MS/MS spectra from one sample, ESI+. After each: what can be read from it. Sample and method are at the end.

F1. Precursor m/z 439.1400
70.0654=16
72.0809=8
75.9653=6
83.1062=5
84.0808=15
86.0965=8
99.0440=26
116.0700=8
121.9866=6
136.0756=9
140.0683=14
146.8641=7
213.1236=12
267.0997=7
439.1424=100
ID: Small ions: 116.0700 C5H10NO2+, 86.0965 C5H12N+, 84.0808 C5H10N+, 72.0809 C4H10N+, 70.0654 C4H8N+. Possible markers: 86.0965 (leucine or isoleucine immonium), 84.0808 (lysine or pipecolate immonium), 70.0654 (proline immonium). No confident formula. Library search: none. RT 1.4 min.

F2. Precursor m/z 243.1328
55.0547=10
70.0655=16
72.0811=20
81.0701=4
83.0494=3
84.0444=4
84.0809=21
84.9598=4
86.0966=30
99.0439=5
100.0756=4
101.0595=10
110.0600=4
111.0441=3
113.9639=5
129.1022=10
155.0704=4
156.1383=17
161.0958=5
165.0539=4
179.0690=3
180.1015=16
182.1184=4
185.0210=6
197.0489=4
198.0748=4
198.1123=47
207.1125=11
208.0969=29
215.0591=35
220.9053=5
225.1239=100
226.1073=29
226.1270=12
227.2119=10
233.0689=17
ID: Ion C11H19N2O4+, likely [M+H]+ of C11H18N2O4; structure open. Confidence 0.86. RT 1.5 min.
Candidates for C11H18N2O4 [M+H]+, with the chance of each: Bicycloamid, CCCC1C(O)=NC2CCC(O)=NC2(O)C1O: 0.26 | 6-amino-2-[(2S)-5-oxopyrrolidine-2-carbonyl]hexanoic acid, NCCCCC(C(=O)O)C(=O)C1CCC(=O)N1: 0.05 | not listed: 0.69
Peak assignments: 55.0547 C4H7+ | 70.0655 C4H8N+ | 72.0811 C4H10N+ | 81.0701 C6H9+ | 84.0809 C5H10N+ | 86.0966 C5H12N+ | 99.0439 C5H7O2+ | 100.0756 C5H10NO+ | 101.0595 C5H9O2+ | 129.1022 C6H13N2O+ | 156.1383 C9H18NO+ | 165.0539 C9H9O3+ | 180.1015 C10H14NO2+ | 198.0748 C9H12NO4+ | 198.1123 C10H16NO3+ | 207.1125 C11H15N2O2+ | 208.0969 C11H14NO3+ | 225.1239 C11H17N2O3+ | 226.1073 C11H16NO4+

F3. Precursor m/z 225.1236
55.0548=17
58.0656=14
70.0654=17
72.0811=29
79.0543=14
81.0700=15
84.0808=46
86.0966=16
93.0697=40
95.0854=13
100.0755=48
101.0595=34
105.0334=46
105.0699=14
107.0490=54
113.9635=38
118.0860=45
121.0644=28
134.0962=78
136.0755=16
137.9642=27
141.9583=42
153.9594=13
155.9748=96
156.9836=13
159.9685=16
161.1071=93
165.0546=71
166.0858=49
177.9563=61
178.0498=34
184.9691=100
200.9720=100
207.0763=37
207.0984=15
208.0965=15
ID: Best ion formula, uncertain: C11H17N2O3+. Confidence 0.59. RT 1.5 min.
Peak assignments: 55.0548 C4H7+ | 58.0656 C3H8N+ | 70.0654 C4H8N+ | 72.0811 C4H10N+ | 79.0543 C6H7+ | 81.0700 C6H9+ | 84.0808 C5H10N+ | 86.0966 C5H12N+ | 93.0697 C7H9+ | 95.0854 C7H11+ | 100.0755 C5H10NO+ | 101.0595 C5H9O2+ | 105.0334 C7H5O+ | 105.0699 C8H9+ | 107.0490 C7H7O+ | 118.0860 C5H12NO2+ | 121.0644 C8H9O+ | 134.0962 C9H12N+ | 136.0755 C8H10NO+ | 161.1071 C10H13N2+ | 165.0546 C9H9O3+ | 166.0858 C9H12NO2+ | 208.0965 C11H14NO3+

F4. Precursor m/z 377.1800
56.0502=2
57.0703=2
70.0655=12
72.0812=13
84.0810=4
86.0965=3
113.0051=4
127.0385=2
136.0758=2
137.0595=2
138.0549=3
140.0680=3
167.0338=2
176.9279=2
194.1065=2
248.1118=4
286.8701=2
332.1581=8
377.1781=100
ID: Precursor loses CH3NO to 332.1581. Small ions: 86.0965 C5H12N+, 84.0810 C5H10N+, 72.0812 C4H10N+, 70.0655 C4H8N+, 57.0703 C4H9+, 56.0502 C3H6N+. Possible markers: 86.0965 (leucine or isoleucine immonium), 84.0810 (lysine or pipecolate immonium), 70.0655 (proline immonium). No confident formula. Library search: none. RT 1.5 min.

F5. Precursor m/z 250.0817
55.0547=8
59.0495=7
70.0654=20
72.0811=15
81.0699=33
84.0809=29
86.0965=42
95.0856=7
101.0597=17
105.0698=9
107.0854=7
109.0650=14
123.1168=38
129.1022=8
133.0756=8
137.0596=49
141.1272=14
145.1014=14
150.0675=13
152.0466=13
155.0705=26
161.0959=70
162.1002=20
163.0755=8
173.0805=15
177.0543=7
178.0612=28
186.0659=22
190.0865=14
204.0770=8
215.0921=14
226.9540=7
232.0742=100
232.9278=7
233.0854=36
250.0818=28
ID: The ion is C11H12N3O4+. RT 1.5 min.

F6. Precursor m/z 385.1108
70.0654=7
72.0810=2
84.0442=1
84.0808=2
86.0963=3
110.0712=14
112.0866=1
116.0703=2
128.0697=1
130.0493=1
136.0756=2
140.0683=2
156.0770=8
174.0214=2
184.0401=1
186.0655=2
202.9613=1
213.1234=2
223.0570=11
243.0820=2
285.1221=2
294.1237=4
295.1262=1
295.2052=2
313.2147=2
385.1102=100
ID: Precursor loses C6H10O5 to 223.0570. Small ions: 116.0703 C5H10NO2+, 86.0963 C5H12N+, 84.0808 C5H10N+, 84.0442 C4H6NO+, 72.0810 C4H10N+, 70.0654 C4H8N+. Possible markers: 86.0963 (leucine or isoleucine immonium), 84.0808 (lysine or pipecolate immonium), 70.0654 (proline immonium). No confident formula. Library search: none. RT 1.5 min.

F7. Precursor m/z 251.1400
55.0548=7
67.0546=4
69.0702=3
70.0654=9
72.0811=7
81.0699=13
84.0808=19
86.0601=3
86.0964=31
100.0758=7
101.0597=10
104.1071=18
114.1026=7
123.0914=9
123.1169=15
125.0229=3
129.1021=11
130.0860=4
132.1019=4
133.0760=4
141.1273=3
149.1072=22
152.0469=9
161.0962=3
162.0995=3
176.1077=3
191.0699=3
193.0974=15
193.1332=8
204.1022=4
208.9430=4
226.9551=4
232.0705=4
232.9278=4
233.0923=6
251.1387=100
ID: Ion C13H19N2O3+, likely [M+H]+ of C13H18N2O3; structure open. Confidence 0.70. RT 1.6 min.
Peak assignments: 55.0548 C4H7+ | 67.0546 C5H7+ | 69.0702 C5H9+ | 70.0654 C4H8N+ | 72.0811 C4H10N+ | 81.0699 C6H9+ | 84.0808 C5H10N+ | 86.0601 C4H8NO+ | 86.0964 C5H12N+ | 100.0758 C5H10NO+ | 101.0597 C5H9O2+ | 104.1071 C5H14NO+ | 123.0914 C7H11N2+ | 123.1169 C9H15+ | 125.0229 C6H5O3+ | 129.1021 C6H13N2O+ | 130.0860 C6H12NO2+ | 132.1019 C6H14NO2+ | 133.0760 C8H9N2+ | 141.1273 C9H17O+ | 149.1072 C9H13N2+ | 152.0469 C8H8O3+• | 161.0962 C11H13O+ | 176.1077 C11H14NO+ | 191.0699 C11H11O3+ | 193.0974 C10H13N2O2+ | 193.1332 C11H17N2O+ | 204.1022 C12H14NO2+ | 251.1387 precursor

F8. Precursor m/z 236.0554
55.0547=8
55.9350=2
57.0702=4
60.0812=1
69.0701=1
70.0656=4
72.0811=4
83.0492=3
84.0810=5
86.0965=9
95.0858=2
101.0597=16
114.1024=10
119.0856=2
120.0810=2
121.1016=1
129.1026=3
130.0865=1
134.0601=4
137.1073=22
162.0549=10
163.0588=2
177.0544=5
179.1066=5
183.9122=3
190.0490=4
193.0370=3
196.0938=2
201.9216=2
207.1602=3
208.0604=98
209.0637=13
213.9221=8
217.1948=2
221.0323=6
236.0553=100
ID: Ion C11H10NO5+, likely [M+H]+ of C11H9NO5; structure open. Confidence 0.86. RT 1.6 min.
Peak assignments: 162.0549 C9H8NO2+ | 177.0544 C10H9O3+ | 190.0490 C10H8NO3+ | 208.0604 C10H10NO4+ | 236.0553 precursor

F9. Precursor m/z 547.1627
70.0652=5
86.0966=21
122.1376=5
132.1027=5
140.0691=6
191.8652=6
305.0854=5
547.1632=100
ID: Small ions: 132.1027 C6H14NO2+, 86.0966 C5H12N+, 70.0652 C4H8N+. Possible markers: 86.0966 (leucine or isoleucine immonium), 70.0652 (proline immonium). No confident formula. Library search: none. RT 1.6 min.

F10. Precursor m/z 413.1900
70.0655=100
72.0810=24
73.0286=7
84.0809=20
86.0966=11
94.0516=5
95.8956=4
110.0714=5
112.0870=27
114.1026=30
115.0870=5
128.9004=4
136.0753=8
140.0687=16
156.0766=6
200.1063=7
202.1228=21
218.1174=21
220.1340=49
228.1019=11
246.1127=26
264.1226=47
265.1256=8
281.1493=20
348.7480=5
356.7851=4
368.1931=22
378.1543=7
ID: Precursor loses C5H8O4 to 281.1493. Small ions: 86.0966 C5H12N+, 84.0809 C5H10N+, 73.0286 C3H5O2+, 72.0810 C4H10N+, 70.0655 C4H8N+. Possible markers: 84.0809 (lysine or pipecolate immonium), 70.0655 (proline immonium). No confident formula. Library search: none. RT 1.6 min.

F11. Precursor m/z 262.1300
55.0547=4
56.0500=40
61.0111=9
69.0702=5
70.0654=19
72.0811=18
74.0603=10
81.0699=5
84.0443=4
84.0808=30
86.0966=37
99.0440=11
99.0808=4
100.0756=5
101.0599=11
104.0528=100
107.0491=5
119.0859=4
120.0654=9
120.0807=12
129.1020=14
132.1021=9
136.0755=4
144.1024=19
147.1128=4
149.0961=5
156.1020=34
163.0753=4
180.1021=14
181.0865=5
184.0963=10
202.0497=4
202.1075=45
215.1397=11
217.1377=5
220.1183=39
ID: The ion is C11H20NO6+. Likely class: Carboxylic acids and derivatives. Confidence 0.99. RT 1.6 min.
Peak assignments: 55.0547 C4H7+ | 56.0500 C3H6N+ | 69.0702 C5H9+ | 70.0654 C4H8N+ | 72.0811 C4H10N+ | 74.0603 C3H8NO+ | 81.0699 C6H9+ | 84.0443 C4H6NO+ | 84.0808 C5H10N+ | 86.0966 C5H12N+ | 99.0440 C5H7O2+ | 99.0808 C6H11O+ | 100.0756 C5H10NO+ | 101.0599 C5H9O2+ | 107.0491 C7H7O+ | 119.0859 C9H11+ | 120.0654 C4H10NO3+ | 120.0807 C8H10N+ | 132.1021 C6H14NO2+ | 136.0755 C8H10NO+ | 144.1024 C7H14NO2+ | 149.0961 C10H13O+ | 156.1020 C8H14NO2+ | 163.0753 C10H11O2+ | 180.1021 C10H14NO2+ | 181.0865 C10H13O3+ | 184.0963 C9H14NO3+ | 202.1075 C9H16NO4+ | 220.1183 C9H18NO5+

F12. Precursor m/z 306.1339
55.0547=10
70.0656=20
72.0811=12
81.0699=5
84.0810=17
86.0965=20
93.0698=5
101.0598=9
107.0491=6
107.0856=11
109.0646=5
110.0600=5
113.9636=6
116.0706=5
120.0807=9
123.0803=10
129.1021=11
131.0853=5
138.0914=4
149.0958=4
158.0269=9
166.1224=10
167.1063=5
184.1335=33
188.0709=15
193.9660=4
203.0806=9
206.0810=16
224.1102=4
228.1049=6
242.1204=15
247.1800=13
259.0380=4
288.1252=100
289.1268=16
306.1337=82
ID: Best ion formula, uncertain: C16H20NO5+. A better scan would help confirm this. Confidence 0.72. RT 1.6 min.
Peak assignments: 55.0547 C4H7+ | 70.0656 C4H8N+ | 72.0811 C4H10N+ | 81.0699 C6H9+ | 84.0810 C5H10N+ | 86.0965 C5H12N+ | 93.0698 C7H9+ | 101.0598 C5H9O2+ | 107.0491 C7H7O+ | 107.0856 C8H11+ | 109.0646 C7H9O+ | 110.0600 C6H8NO+ | 116.0706 C5H10NO2+ | 120.0807 C8H10N+ | 123.0803 C8H11O+ | 131.0853 C10H11+ | 138.0914 C8H12NO+ | 149.0958 C10H13O+ | 166.1224 C10H16NO+ | 167.1063 C10H15O2+ | 188.0709 C11H10NO2+ | 206.0810 C11H12NO3+ | 288.1252 C16H18NO4+ | 306.1337 precursor

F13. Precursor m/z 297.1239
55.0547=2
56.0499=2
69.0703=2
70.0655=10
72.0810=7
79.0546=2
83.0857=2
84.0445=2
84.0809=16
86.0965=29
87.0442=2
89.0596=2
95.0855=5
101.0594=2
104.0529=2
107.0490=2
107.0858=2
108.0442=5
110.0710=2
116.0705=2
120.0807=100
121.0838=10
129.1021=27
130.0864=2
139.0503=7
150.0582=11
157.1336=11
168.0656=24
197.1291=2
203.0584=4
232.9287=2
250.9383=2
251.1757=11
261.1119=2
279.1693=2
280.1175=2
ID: Likely H-Phe-Met-OH, CSCCC(NC(=O)C(N)Cc1ccccc1)C(=O)O or a close isomer (C14H20N2O3S, [M+H]+). Likely class: Carboxylic acids and derivatives. Confidence 0.77. RT 2.0 min.
Candidates for C14H20N2O3S [M+H]+, with the chance of each: H-Phe-Met-OH, CSCCC(NC(=O)C(N)Cc1ccccc1)C(=O)O: 0.21 | not listed: 0.79
Peak assignments: 70.0655 C4H8N+ | 72.0810 C4H10N+ | 84.0809 C5H10N+ | 86.0965 C5H12N+ | 95.0855 C7H11+ | 108.0442 C6H6NO+ | 120.0807 C8H10N+ | 129.1021 C6H13N2O+ | 139.0503 C6H7N2O2+ | 150.0582 C5H12NO2S+ | 157.1336 C8H17N2O+ | 168.0656 C8H10NO3+

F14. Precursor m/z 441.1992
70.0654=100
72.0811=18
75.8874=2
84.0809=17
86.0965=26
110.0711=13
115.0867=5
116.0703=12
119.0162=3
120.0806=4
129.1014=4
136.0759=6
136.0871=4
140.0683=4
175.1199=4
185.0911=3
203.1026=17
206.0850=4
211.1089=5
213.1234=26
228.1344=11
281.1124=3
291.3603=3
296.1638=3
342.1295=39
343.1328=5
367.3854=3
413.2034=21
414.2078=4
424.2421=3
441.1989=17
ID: Best ion formula, uncertain: C22H30N2NaO6+. Another ion of the same compound would help confirm this. Confidence 0.68. RT 2.0 min.
Peak assignments: 70.0654 C4H8N+ | 72.0811 C4H10N+ | 84.0809 C5H10N+ | 86.0965 C5H12N+ | 115.0867 C5H11N2O+ | 116.0703 C5H10NO2+ | 136.0759 C8H10NO+ | 140.0683 C5H11NNaO2+ | 175.1199 C9H16N2Na+ | 203.1026 C8H15N2O4+ | 228.1344 C13H19NNaO+ | 342.1295 C17H21NNaO5+ | 413.2034 C21H30N2NaO5+ | 441.1989 precursor

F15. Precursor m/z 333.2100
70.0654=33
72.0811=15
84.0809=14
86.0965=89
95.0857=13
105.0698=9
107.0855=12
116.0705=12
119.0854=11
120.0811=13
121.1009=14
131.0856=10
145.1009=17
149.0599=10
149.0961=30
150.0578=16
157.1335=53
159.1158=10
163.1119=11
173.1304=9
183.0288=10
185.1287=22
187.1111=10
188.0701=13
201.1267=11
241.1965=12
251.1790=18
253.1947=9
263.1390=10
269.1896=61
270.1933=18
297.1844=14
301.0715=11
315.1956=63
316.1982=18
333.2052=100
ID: Small ions: 145.1009 C11H13+, 131.0856 C10H11+, 120.0811 C8H10N+, 119.0854 C9H11+, 116.0705 C5H10NO2+, 107.0855 C8H11+, 105.0698 C8H9+, 95.0857 C7H11+, 86.0965 C5H12N+, 84.0809 C5H10N+, 72.0811 C4H10N+, 70.0654 C4H8N+. Possible markers: 86.0965 (leucine or isoleucine immonium), 84.0809 (lysine or pipecolate immonium), 70.0654 (proline immonium). No confident formula. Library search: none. RT 2.0 min.

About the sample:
Organism or sample type: Rattus norvegicus
MS platform: Q Exactive
Material: feces
Dataset: ONR RatStudy
Keywords: Sleep Deprivation
